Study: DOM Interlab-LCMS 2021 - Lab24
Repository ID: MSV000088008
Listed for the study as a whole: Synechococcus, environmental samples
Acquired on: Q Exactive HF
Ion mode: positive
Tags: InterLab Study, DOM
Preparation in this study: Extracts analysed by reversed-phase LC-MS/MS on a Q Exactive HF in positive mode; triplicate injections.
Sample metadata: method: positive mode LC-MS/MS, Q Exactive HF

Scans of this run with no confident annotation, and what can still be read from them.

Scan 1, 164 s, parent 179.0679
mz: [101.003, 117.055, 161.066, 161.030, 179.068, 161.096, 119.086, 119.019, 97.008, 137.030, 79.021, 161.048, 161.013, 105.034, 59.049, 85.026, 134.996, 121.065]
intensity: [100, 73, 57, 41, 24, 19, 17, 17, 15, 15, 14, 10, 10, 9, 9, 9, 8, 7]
Small ions: 117.055 C5H9O3+, 59.049 C3H7O+.

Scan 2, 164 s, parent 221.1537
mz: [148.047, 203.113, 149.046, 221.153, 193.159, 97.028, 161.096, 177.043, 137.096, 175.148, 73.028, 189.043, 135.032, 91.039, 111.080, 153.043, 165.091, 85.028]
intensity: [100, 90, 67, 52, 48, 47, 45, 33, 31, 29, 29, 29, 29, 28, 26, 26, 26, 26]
C14H21O2+; most likely C14H20O2 as [M+H]+. No structure assigned.

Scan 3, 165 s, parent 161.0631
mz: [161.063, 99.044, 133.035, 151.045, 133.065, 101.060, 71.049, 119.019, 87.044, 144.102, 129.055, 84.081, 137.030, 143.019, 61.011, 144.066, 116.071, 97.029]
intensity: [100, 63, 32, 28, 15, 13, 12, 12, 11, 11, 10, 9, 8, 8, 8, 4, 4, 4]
Small ions: 101.060 C5H9O2+, 99.044 C5H7O2+, 87.044 C4H7O2+, 84.081 C5H10N+, 71.049 C4H7O+.

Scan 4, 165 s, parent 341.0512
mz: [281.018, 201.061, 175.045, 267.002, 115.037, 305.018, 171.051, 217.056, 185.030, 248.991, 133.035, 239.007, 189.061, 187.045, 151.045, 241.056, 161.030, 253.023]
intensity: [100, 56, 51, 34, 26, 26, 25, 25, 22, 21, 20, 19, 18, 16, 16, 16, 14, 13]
Ion formula probably C9H18NaO10S+.

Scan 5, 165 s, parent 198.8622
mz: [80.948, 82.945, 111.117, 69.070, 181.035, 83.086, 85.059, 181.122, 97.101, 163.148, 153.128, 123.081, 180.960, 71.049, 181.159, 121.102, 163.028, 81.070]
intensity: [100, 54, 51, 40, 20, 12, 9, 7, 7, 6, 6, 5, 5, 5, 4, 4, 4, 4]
No confident match or formula.

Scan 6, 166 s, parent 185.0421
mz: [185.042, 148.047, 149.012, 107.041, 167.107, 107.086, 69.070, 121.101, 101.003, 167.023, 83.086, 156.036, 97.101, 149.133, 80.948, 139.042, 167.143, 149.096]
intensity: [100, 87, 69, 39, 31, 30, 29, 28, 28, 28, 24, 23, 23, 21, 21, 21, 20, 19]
Ion formula probably C6H10NaO5+.

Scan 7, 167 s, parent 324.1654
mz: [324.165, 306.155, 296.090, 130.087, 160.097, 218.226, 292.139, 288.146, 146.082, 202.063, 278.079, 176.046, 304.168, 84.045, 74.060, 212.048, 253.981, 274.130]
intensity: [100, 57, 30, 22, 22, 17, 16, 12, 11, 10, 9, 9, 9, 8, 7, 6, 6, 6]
annotation: ["C13H26NO8+ (precursor)", "C13H24NO7+ (H2O lost)", null, "C6H12NO2+ (C7H14O6 lost)", "C7H14NO3+ (C6H12O5 lost)", null, "C12H22NO7+ (CH4O lost)", null, "C6H12NO3+ (C7H14O5 lost)", null, null, null, null, "C4H6NO+", "C3H8NO+", null, null, "C12H20NO6+ (CH6O2 lost)"]
C13H26NO8+; most likely C13H25NO8 as [M+H]+. No structure assigned. A better scan would help confirm this. Estimated probability 0.89.

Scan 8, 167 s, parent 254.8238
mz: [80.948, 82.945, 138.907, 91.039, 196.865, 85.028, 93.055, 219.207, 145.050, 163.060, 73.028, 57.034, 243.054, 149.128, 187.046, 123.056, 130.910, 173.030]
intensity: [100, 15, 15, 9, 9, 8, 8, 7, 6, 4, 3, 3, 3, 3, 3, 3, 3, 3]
Probably not a sample metabolite as such: salt cluster ion, Cl4Na5+. Estimated probability 0.96.

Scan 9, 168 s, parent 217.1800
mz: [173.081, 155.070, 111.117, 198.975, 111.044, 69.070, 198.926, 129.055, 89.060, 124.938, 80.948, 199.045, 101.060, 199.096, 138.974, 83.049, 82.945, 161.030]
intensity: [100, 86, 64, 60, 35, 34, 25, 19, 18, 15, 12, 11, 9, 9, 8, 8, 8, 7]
Ion formula probably C12H25O3+.

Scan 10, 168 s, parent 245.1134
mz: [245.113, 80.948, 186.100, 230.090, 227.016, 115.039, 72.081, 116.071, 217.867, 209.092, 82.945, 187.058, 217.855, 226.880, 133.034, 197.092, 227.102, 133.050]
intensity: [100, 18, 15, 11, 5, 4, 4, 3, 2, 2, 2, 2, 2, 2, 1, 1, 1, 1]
annotation: ["C10H17N2O5+ (precursor)", null, null, "C9H14N2O5+•", null, "C5H7O3+ (C5H10N2O2 lost)", "C4H10N+ (C6H7NO5 lost)", "C5H10NO2+ (C5H7NO3 lost)", null, "C10H13N2O3+ (2 H2O lost)", null, null, null, null, null, "C9H13N2O3+ (CH4O2 lost)", "C10H15N2O4+ (H2O lost)", "C5H9O4+ (C5H8N2O lost)"]
Ion formula C10H17N2O5+; adduct and structure open. Estimated probability 0.99.

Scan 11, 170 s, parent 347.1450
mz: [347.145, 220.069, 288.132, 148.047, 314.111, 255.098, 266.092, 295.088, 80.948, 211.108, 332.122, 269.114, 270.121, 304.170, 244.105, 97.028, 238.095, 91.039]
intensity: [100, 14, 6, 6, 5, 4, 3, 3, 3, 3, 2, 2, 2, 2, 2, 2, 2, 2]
annotation: ["C14H23N2O8+ (precursor)", null, "C12H20N2O6+•", null, "C13H18N2O7+•", "C11H15N2O5+ (C3H8O3 lost)", null, null, null, "C10H15N2O3+ (C4H8O5 lost)", "C13H20N2O8+•", "C12H17N2O5+ (C2H6O3 lost)", "C12H18N2O5+•", null, "C10H16N2O5+•", "C5H5O2+", "C11H14N2O4+•", "C3H7O3+"]
C14H23N2O8+; most likely C14H22N2O8 as [M+H]+. No structure assigned. Estimated probability 0.86.

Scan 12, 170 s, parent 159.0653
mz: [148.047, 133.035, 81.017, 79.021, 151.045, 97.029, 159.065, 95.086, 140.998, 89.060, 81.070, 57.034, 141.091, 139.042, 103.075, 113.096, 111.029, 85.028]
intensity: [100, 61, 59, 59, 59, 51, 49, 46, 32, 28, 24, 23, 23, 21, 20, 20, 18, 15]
C7H11O4+; most likely C7H10O4 as [M+H]+. No structure assigned.

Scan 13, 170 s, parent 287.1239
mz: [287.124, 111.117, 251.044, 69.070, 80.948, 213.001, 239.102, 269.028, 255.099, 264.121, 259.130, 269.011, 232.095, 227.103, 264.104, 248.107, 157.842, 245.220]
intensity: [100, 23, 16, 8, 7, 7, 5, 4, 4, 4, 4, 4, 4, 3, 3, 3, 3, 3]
Precursor loses CO to 259.130, CH4O to 255.099, C2H4O2 to 227.103. Small ions: 111.117 C8H15+, 69.070 C5H9+.

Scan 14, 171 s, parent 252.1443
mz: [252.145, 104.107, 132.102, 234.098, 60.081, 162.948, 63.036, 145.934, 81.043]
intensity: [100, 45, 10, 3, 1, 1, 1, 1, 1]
annotation: ["C10H22NO6+ (precursor)", "C5H14NO+ (C5H8O5 lost)", "C6H14NO2+ (C4H8O4 lost)", null, null, null, null, null, null]
C10H22NO6+; most likely C10H22NO6 as [M]+. No structure assigned. Estimated probability 0.79.
Structure candidates for C10H22NO6 [M]+, most likely first: C[N+](C)(C)CCOC(=O)C(O)C(O)C(O)CO (in silico) (0.20); none of these (0.80)

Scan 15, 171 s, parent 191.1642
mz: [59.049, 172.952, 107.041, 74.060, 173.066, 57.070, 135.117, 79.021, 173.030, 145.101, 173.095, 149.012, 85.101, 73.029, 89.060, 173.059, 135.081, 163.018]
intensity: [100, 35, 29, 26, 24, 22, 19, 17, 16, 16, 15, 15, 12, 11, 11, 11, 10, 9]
C10H23O3+; most likely C10H22O3 as [M+H]+. No structure assigned.

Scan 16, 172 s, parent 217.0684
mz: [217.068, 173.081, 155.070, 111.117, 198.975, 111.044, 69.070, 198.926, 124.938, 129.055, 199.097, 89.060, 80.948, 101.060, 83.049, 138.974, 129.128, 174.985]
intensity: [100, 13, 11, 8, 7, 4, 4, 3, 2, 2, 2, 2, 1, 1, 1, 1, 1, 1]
Ion formula probably C7H14NaO6+. Another ion of the same compound would help confirm this.

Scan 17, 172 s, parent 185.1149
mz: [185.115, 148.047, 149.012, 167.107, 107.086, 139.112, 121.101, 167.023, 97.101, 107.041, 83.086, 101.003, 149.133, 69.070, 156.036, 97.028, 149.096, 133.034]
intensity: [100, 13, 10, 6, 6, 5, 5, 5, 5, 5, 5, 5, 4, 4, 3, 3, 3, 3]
Ion formula C8H18NaO3+; adduct and structure open.

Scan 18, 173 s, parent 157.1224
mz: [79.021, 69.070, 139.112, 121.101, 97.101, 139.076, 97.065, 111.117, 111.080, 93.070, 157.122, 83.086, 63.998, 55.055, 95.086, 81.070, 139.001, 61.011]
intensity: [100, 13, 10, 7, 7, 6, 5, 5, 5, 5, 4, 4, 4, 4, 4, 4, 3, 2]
C9H17O2+; most likely C9H16O2 as [M+H]+. No structure assigned. Some main peaks are unassigned, so the spectrum may be mixed.

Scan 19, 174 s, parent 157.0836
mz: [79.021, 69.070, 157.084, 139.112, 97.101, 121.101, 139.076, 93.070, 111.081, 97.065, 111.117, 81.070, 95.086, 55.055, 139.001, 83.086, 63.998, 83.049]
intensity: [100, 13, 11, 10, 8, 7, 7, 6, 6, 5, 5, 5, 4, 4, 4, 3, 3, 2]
Ion formula probably C6H14NaO3+. Some main peaks are unassigned, so the spectrum may be mixed.

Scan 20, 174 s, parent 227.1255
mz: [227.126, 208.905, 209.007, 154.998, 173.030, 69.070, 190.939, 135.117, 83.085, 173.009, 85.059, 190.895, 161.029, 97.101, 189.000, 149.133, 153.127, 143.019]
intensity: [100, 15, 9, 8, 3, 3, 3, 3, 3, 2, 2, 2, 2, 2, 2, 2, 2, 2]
Ion formula probably C10H20NaO4+.

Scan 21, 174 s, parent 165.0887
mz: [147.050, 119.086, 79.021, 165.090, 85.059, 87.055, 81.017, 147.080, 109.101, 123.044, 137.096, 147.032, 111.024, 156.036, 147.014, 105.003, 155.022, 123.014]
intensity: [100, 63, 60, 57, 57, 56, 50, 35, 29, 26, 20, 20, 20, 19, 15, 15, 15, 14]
Small ions: 109.101 C8H13+.

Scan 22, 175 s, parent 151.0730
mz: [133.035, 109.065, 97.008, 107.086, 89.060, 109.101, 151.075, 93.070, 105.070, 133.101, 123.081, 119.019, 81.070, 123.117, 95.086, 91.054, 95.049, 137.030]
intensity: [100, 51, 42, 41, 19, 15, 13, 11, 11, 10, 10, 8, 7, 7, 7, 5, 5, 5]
Ion formula C9H11O2+; adduct and structure open.

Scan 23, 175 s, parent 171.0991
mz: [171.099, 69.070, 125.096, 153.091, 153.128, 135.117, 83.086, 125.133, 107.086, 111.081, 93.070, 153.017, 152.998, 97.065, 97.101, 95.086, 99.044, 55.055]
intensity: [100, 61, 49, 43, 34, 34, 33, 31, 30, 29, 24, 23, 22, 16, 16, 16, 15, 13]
Small ions: 99.044 C5H7O2+, 97.065 C6H9O+.

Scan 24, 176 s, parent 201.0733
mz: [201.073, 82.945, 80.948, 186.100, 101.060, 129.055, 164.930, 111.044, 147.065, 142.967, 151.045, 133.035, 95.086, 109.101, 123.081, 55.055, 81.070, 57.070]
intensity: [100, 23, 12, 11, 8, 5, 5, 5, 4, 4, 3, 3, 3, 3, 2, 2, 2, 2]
Ion formula probably C7H14NaO5+.

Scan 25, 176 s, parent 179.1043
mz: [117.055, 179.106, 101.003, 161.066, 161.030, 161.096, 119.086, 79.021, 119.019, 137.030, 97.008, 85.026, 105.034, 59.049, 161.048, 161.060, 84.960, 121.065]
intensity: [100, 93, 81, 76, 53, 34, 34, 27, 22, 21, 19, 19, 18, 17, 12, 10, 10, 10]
Small ions: 121.065 C8H9O+, 117.055 C5H9O3+, 59.049 C3H7O+.
